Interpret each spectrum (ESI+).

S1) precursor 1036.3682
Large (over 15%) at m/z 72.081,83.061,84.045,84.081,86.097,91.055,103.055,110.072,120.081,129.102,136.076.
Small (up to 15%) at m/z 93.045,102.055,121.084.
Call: Fragments with one fitting formula: 136.076 C8H10NO+, 129.102 C6H13N2O+, 120.081 C8H10N+, 110.072 C5H8N3+, 103.055 C8H7+, 102.055 C4H8NO2+, 93.045 C5H5N2+, 91.055 C7H7+, 86.097 C5H12N+, 84.081 C5H10N+, 84.045 C4H6NO+, 83.061 C4H7N2+, 72.081 C4H10N+. Elutes at 4.6 min.

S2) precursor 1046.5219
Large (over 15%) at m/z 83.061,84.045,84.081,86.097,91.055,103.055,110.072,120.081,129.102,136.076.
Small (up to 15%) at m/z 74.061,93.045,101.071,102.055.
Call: Fragments with one fitting formula: 129.102 C6H13N2O+, 120.081 C8H10N+, 110.072 C5H8N3+, 103.055 C8H7+, 102.055 C4H8NO2+, 101.071 C4H9N2O+, 93.045 C5H5N2+, 91.055 C7H7+, 86.097 C5H12N+, 84.081 C5H10N+, 84.045 C4H6NO+, 83.061 C4H7N2+, 74.061 C3H8NO+. Elutes at 4.6 min.

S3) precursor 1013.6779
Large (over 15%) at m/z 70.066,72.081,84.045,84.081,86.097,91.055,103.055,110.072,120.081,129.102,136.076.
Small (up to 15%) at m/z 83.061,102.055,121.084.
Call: Fragments with one fitting formula: 120.081 C8H10N+, 110.072 C5H8N3+, 103.055 C8H7+, 91.055 C7H7+, 86.097 C5H12N+, 84.081 C5H10N+, 84.045 C4H6NO+, 83.061 C4H7N2+, 72.081 C4H10N+, 70.066 C4H8N+. Elutes at 4.9 min.

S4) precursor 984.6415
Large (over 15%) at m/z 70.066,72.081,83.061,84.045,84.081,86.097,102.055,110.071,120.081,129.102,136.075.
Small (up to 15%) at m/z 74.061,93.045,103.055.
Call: Fragments with one fitting formula: 120.081 C8H10N+, 110.071 C5H8N3+, 103.055 C8H7+, 102.055 C4H8NO2+, 93.045 C5H5N2+, 86.097 C5H12N+, 84.081 C5H10N+, 84.045 C4H6NO+, 83.061 C4H7N2+, 74.061 C3H8NO+, 72.081 C4H10N+, 70.066 C4H8N+. Elutes at 5.0 min.

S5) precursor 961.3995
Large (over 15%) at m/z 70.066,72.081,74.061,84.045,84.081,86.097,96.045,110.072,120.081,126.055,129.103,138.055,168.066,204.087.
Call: Fragments with one fitting formula: 129.103 C6H13N2O+, 120.081 C8H10N+, 110.072 C5H8N3+, 96.045 C5H6NO+, 86.097 C5H12N+, 84.081 C5H10N+, 84.045 C4H6NO+, 74.061 C3H8NO+, 72.081 C4H10N+, 70.066 C4H8N+. Elutes at 5.1 min.

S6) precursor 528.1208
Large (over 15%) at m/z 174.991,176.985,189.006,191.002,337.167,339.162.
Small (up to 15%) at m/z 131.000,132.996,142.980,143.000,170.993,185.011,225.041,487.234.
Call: Unknown. Elutes at 8.2 min.

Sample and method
Mass spectrometer: Q Exactive
Study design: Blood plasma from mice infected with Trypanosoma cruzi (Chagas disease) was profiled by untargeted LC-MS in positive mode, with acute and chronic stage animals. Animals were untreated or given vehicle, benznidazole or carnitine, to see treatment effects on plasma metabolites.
Method: polar C18, positive mode, Q Exactive
Run type: blank
Dataset: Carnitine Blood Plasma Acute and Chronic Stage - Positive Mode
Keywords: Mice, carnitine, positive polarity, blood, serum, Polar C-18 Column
